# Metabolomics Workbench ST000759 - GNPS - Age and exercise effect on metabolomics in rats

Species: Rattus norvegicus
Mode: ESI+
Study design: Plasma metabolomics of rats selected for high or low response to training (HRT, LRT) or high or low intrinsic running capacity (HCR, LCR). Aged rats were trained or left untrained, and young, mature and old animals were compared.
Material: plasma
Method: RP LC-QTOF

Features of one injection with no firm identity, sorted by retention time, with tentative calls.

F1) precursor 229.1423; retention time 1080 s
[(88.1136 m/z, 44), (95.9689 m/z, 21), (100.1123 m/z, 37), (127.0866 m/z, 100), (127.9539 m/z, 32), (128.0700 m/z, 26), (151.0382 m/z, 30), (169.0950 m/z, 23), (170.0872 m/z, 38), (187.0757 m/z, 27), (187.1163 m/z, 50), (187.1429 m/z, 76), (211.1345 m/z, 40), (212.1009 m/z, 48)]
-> By mass alone: 100.1123 C6H14N+.

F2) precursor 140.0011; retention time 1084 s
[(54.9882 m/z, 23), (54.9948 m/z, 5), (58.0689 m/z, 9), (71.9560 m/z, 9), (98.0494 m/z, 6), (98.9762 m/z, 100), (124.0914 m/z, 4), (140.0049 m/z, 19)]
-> Reads as inorganic or metal-containing ion. Estimated probability 0.80.

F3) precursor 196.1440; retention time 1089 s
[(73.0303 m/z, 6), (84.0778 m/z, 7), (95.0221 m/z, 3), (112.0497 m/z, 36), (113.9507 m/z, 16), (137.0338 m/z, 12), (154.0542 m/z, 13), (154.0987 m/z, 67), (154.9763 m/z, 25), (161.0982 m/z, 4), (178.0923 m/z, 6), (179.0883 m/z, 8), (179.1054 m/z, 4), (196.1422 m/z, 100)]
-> Precursor loses C3H6 to 154.0987. By mass alone: 112.0497 C4H6N3O+.

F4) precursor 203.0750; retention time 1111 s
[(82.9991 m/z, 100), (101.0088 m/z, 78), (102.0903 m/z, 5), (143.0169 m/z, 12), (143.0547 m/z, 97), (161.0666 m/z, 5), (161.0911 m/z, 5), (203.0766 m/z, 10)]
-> Precursor loses C2H4O2 to 143.0547.

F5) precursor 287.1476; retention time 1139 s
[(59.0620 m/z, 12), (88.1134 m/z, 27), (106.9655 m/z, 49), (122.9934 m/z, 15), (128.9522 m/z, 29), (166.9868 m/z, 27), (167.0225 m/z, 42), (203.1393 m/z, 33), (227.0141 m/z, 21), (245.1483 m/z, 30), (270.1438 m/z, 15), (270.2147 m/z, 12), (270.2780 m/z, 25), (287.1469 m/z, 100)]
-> No annotation.

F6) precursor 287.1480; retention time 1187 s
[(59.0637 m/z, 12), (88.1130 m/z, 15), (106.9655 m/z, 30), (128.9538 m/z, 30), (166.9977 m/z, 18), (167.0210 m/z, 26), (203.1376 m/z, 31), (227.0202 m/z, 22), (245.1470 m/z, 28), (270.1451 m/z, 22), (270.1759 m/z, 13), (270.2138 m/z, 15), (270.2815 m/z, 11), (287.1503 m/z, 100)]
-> By mass alone: 88.1130 C5H14N+.
